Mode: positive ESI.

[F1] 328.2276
strong (>30%): 158.061 [C10H8NO+ (loss of C11H22O)] 159.068 [C10H9NO+•] 172.076 [C11H10NO+ (loss of C10H20O)] 328.229 [C21H30NO2+ (precursor)]
medium (5-30%): 55.053 81.070 [C6H9+] 98.984 105.044 116.051 120.047 130.066 [C9H8N+ (loss of C12H22O2)] 154.065 [C11H8N+ (loss of C10H22O2)] 184.077 310.216 [C21H28NO+ (loss of H2O)]
Assignment: Composition C21H30NO2+; not identified further. A better scan would help confirm this. It comes off at 16.4 min.

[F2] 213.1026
strong (>30%): 169.077 [C11H9N2+ (loss of C2H4O)] 170.084 [C11H10N2+•] 213.103 [C13H13N2O+ (precursor)]
medium (5-30%): 87.100 87.918 120.078 141.059 143.061 [C9H7N2+ (loss of C4H6O)] 143.079 155.062 157.092 168.067 173.104 198.078 [C12H10N2O+•]
Assignment: Ion C13H13N2O+, likely [M+H]+ of C13H12N2O; structure open. A better scan would help confirm this. It comes off at 16.4 min.
Chance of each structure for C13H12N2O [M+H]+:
- Harmine, COc1ccc2c(c1)[nH]c1c(C)nccc12 35%
- 6-Methoxyharman, COc1ccc2[nH]c3c(C)nccc3c2c1 8%
- something else 57%

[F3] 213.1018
strong (>30%): 169.076 [C11H9N2+ (loss of C2H4O)] 170.083 [C11H10N2+•] 198.080 213.103 [C13H13N2O+ (precursor)]
medium (5-30%): 84.960 95.047 126.056 145.082 153.047 155.059 171.081
Assignment: Ion C13H13N2O+, likely [M+H]+ of C13H12N2O; structure open. A better scan would help confirm this. It comes off at 16.4 min.
Chance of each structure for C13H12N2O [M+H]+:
- Harmine, COc1ccc2c(c1)[nH]c1c(C)nccc12 31%
- 6-Methoxyharman, COc1ccc2[nH]c3c(C)nccc3c2c1 6%
- something else 63%

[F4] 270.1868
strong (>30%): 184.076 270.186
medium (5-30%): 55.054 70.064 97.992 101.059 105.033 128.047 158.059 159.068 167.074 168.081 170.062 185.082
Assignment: Small ions: 168.081 C12H10N+, 55.054 C4H7+. It comes off at 16.4 min.

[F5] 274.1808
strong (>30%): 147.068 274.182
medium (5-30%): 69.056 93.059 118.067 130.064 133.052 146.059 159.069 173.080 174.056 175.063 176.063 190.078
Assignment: Ion C17H24NO2+, likely [M+H]+ of C17H23NO2; structure open. It comes off at 16.5 min.

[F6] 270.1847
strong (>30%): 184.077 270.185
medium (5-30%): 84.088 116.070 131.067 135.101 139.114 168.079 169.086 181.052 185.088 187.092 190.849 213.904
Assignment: No annotation. It comes off at 16.5 min.

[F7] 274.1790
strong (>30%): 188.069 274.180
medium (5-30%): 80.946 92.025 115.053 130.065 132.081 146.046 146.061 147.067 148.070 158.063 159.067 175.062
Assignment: Composition C17H24NO2+; not identified further. A better scan would help confirm this. It comes off at 16.5 min.

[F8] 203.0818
strong (>30%): 185.072 [C11H9N2O+ (loss of H2O)] 203.082 [C11H11N2O2+ (precursor)]
medium (5-30%): 65.038 [C5H5+ (loss of C6H6N2O2)] 82.025 82.950 103.052 130.042 [C9H6O+•] 130.067 145.040 [C8H5N2O+ (loss of C3H6O)] 156.056 162.974 175.063 186.074
weak (<5%): 84.957
Assignment: Likely Vasicinone, O=c1c2ccccc2nc2n1CCC2O (C11H10N2O2, [M+H]+). Class: Diazanaphthalenes. A better scan would help confirm this. It comes off at 16.5 min.
Chance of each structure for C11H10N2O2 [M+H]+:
- Vasicinone, O=c1c2ccccc2nc2n1CCC2O 82%
- something else 18%

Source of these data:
Species: Pseudomonas aeruginosa
Instrument: timsTOF Pro
Study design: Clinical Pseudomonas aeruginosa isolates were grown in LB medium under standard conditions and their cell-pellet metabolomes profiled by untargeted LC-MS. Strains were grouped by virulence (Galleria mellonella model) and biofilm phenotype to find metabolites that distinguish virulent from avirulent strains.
Sample metadata: method: reversed-phase C18 LC-MS, ESI positive, timsTOF Pro; strain: isolate F2030; time: grown to OD600 about 2; extract: methanol; material: bacterial cell pellet; medium: LB medium
Project: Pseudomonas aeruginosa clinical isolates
